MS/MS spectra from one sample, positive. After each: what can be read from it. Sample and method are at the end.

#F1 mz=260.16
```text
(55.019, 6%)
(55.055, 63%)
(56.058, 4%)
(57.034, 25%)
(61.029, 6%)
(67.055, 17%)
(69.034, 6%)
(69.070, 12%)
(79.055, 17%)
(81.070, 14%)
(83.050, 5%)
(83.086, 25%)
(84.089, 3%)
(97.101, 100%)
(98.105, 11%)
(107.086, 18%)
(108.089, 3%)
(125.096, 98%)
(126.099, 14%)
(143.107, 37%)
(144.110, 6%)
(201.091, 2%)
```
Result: Fragments with one fitting formula: 97.101 C7H13+, 83.086 C6H11+, 81.070 C6H9+, 79.055 C6H7+, 69.070 C5H9+, 67.055 C5H7+, 57.034 C3H5O+, 55.055 C4H7+. No formula scored well. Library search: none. Retention time: 3.0 min.

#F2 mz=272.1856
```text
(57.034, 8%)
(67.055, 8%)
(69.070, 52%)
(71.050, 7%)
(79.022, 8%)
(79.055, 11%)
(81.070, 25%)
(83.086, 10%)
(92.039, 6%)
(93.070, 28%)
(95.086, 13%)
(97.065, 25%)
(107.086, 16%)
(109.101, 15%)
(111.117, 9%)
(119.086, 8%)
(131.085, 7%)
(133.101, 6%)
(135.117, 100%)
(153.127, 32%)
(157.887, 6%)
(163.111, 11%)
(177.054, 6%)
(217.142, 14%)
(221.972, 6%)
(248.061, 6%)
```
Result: Fragments with one fitting formula: 109.101 C8H13+, 107.086 C8H11+, 97.065 C6H9O+, 95.086 C7H11+, 93.070 C7H9+, 81.070 C6H9+, 79.055 C6H7+, 69.070 C5H9+. No formula scored well. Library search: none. Retention time: 3.0 min.

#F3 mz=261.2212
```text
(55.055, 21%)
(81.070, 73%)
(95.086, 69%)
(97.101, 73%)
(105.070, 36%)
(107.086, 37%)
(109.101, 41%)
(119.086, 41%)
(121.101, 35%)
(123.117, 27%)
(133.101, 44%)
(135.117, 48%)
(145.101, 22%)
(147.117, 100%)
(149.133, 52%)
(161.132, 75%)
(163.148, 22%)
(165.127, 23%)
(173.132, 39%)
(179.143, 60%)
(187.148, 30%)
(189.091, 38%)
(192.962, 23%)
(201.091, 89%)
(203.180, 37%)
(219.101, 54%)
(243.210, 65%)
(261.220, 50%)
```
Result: Fragments with one fitting formula: 173.132 C13H17+, 161.132 C12H17+, 119.086 C9H11+, 109.101 C8H13+, 107.086 C8H11+, 97.101 C7H13+, 95.086 C7H11+, 81.070 C6H9+. No formula scored well. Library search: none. Retention time: 3.1 min.

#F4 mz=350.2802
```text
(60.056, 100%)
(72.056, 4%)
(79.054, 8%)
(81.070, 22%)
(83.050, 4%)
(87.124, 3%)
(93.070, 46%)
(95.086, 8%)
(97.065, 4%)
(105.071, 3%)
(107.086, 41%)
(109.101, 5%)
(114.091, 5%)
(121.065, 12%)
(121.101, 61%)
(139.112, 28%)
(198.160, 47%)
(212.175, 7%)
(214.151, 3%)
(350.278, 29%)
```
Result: Fragments with one fitting formula: 107.086 C8H11+, 95.086 C7H11+, 93.070 C7H9+, 81.070 C6H9+, 79.054 C6H7+. No formula scored well. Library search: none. Retention time: 3.1 min.

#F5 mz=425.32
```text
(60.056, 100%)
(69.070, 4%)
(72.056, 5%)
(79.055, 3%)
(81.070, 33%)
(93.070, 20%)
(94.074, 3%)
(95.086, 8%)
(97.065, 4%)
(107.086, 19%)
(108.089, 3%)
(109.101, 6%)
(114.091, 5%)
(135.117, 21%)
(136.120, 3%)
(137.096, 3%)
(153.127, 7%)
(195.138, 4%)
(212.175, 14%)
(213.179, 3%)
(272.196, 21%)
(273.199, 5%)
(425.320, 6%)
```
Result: Ion C23H42N3O4+, likely [M+H]+ of C23H41N3O4; structure open. What was isolated is the M+1 isotope of that ion. Retention time: 3.1 min.

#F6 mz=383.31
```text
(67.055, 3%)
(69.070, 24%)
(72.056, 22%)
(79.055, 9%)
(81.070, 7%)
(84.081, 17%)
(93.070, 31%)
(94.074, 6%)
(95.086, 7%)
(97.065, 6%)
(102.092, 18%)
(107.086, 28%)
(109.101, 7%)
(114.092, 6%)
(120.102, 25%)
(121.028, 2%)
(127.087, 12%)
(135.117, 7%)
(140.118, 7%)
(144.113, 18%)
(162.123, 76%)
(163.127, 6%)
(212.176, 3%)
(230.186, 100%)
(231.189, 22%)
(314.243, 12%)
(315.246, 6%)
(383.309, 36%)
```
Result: Fragments with one fitting formula: 162.123 C6H16N3O2+, 144.113 C6H14N3O+, 120.102 C5H14NO2+, 107.086 C8H11+, 102.092 C5H12NO+, 93.070 C7H9+, 84.081 C5H10N+, 69.070 C5H9+. No formula scored well. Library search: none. Retention time: 3.1 min.

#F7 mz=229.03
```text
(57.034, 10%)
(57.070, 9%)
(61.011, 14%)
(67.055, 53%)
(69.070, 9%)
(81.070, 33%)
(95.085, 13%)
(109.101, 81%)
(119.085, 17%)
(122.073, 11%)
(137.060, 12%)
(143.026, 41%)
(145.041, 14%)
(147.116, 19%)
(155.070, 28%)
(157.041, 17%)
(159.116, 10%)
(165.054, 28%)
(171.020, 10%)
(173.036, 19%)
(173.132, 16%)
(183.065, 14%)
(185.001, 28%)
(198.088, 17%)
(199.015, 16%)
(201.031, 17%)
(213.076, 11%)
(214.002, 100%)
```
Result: Fragments with one fitting formula: 81.070 C6H9+, 67.055 C5H7+, 57.034 C3H5O+. No formula scored well. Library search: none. Retention time: 3.2 min.

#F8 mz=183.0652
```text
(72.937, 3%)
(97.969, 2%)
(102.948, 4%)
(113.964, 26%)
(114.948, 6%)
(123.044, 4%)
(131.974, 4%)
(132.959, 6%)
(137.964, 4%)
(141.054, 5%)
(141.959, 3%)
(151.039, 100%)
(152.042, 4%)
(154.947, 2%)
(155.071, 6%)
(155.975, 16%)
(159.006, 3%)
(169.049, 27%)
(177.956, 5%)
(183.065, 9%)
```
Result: No formula scored well. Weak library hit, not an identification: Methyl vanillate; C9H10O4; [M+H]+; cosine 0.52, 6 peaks. Retention time: 3.2 min.

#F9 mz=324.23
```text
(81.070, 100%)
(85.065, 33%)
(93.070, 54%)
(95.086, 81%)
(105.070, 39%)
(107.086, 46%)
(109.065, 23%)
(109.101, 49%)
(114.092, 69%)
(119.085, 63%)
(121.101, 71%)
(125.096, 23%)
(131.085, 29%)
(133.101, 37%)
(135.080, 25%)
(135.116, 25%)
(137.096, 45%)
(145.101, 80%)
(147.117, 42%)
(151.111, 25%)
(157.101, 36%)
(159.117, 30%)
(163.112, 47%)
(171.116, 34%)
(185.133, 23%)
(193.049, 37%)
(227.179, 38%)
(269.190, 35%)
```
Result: Fragments with one fitting formula: 145.101 C11H13+, 119.085 C9H11+, 109.101 C8H13+, 107.086 C8H11+, 105.070 C8H9+, 95.086 C7H11+, 93.070 C7H9+, 81.070 C6H9+. No formula scored well. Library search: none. Retention time: 3.2 min.

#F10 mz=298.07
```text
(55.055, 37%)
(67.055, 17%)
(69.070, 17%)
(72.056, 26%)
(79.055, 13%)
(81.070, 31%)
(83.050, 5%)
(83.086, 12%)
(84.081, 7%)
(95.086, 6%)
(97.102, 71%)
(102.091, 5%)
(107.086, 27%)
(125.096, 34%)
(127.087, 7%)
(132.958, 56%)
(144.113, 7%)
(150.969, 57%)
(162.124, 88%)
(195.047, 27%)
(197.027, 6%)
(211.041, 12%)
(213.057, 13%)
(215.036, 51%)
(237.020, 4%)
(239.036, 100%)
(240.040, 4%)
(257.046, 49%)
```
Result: Fragments with one fitting formula: 162.124 C6H16N3O2+, 107.086 C8H11+, 97.102 C7H13+, 81.070 C6H9+, 79.055 C6H7+, 69.070 C5H9+, 67.055 C5H7+, 55.055 C4H7+. No formula scored well. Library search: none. Retention time: 3.2 min.

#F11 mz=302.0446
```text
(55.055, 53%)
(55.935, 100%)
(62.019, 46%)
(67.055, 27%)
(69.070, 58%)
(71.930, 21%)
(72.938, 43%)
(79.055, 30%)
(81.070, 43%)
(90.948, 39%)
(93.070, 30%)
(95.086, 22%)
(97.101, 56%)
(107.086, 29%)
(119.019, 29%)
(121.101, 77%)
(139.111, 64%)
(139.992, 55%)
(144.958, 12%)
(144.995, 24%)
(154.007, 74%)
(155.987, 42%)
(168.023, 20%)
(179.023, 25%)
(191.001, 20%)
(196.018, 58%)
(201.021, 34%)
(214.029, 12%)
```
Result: Reads as iron adduct ion (FeC11H18O6+). Retention time: 3.2 min.

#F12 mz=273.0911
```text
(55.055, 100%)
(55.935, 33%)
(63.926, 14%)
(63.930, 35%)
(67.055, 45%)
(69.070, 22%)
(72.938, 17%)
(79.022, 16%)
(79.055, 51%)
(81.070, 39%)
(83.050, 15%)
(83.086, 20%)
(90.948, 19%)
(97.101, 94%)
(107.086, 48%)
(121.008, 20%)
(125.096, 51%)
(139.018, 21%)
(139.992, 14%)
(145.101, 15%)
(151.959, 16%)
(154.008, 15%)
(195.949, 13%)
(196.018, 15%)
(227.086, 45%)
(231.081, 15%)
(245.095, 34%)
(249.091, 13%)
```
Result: Fragments with one fitting formula: 107.086 C8H11+, 97.101 C7H13+, 83.086 C6H11+, 81.070 C6H9+, 79.055 C6H7+, 69.070 C5H9+, 67.055 C5H7+, 55.055 C4H7+. No formula scored well. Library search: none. Retention time: 3.2 min.

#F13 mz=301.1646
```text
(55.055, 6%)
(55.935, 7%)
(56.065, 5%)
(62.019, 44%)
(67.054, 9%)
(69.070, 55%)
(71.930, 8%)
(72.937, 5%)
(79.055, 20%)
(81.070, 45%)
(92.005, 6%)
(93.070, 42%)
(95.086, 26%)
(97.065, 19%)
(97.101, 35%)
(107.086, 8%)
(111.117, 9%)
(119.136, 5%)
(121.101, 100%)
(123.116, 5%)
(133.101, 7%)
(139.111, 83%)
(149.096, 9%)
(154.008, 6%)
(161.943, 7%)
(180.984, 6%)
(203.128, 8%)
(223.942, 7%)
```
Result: Fragments with one fitting formula: 111.117 C8H15+, 97.101 C7H13+, 95.086 C7H11+, 93.070 C7H9+, 81.070 C6H9+, 79.055 C6H7+, 69.070 C5H9+, 67.054 C5H7+. No formula scored well. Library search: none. Retention time: 3.3 min.

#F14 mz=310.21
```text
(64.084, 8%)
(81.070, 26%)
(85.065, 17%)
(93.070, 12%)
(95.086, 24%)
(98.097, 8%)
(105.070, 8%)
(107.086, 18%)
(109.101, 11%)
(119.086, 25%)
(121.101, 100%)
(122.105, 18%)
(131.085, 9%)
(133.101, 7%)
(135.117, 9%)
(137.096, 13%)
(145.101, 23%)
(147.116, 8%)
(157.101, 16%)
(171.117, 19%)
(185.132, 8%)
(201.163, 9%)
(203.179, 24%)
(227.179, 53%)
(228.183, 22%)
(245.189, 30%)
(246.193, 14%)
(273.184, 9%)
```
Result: Fragments with one fitting formula: 109.101 C8H13+, 107.086 C8H11+, 105.070 C8H9+, 98.097 C6H12N+, 95.086 C7H11+, 93.070 C7H9+, 85.065 C5H9O+, 81.070 C6H9+. No formula scored well. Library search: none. Retention time: 3.4 min.

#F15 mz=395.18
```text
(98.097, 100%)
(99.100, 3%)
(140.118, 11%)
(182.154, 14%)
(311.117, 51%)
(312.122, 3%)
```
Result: Fragments with one fitting formula: 140.118 C7H14N3+, 98.097 C6H12N+. No formula scored well. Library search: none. Retention time: 3.4 min.

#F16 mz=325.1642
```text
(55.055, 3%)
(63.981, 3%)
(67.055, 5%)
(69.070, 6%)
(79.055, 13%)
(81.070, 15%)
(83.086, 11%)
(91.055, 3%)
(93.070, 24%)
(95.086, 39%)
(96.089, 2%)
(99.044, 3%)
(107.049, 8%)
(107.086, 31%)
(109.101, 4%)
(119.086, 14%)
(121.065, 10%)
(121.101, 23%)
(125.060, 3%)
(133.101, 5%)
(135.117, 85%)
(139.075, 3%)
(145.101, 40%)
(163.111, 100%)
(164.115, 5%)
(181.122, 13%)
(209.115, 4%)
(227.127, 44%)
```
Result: Fragments with one fitting formula: 145.101 C11H13+, 119.086 C9H11+, 107.086 C8H11+, 95.086 C7H11+, 93.070 C7H9+, 83.086 C6H11+, 81.070 C6H9+, 79.055 C6H7+. No formula scored well. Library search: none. Retention time: 3.4 min.

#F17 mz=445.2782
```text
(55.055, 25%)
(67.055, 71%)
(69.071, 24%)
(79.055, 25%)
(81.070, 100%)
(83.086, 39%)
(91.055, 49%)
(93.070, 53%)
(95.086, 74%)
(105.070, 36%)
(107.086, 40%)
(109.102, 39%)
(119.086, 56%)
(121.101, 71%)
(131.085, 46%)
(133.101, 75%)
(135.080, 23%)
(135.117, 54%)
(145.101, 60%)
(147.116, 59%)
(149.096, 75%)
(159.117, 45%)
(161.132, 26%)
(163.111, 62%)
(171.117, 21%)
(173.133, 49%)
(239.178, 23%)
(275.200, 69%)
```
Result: Fragments with one fitting formula: 173.133 C13H17+, 145.101 C11H13+, 119.086 C9H11+, 95.086 C7H11+, 93.070 C7H9+, 91.055 C7H7+, 81.070 C6H9+, 67.055 C5H7+. No formula scored well. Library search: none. Retention time: 3.6 min.

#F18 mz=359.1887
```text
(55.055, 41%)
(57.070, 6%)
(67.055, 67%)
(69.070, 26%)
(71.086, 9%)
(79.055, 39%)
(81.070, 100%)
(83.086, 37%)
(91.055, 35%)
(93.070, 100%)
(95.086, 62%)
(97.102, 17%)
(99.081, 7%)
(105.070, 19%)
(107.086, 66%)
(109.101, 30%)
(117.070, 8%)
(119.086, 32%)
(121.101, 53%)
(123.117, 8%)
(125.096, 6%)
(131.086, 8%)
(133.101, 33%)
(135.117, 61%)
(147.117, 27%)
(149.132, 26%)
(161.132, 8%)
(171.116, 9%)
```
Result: Fragments with one fitting formula: 107.086 C8H11+, 95.086 C7H11+, 93.070 C7H9+, 83.086 C6H11+, 81.070 C6H9+, 79.055 C6H7+, 67.055 C5H7+, 55.055 C4H7+. No formula scored well. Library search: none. Retention time: 3.7 min.

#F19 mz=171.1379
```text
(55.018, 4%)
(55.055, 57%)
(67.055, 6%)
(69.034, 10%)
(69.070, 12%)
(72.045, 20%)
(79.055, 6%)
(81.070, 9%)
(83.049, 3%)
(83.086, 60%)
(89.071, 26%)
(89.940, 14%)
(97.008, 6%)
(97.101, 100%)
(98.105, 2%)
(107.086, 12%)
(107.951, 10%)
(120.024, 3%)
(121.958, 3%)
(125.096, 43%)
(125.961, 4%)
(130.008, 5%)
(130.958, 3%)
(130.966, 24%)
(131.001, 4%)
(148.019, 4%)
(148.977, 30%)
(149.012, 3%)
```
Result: Fragments with one fitting formula: 97.101 C7H13+, 83.086 C6H11+, 81.070 C6H9+, 69.070 C5H9+, 69.034 C4H5O+, 67.055 C5H7+, 55.055 C4H7+. No formula scored well. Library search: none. Retention time: 3.8 min.

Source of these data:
Organism or sample type: Euphorbiaceae
Acquired on: Q-Exactive Plus
Preparation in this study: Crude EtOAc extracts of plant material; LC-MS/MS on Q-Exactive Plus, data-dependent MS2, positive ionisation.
Material: plant crude extract
Method: Q-Exactive Plus, ddMS2, positive mode
Extract: ethyl acetate
Setting: New Caledonia
Project: New Caledonian Euphorbiaceae part2
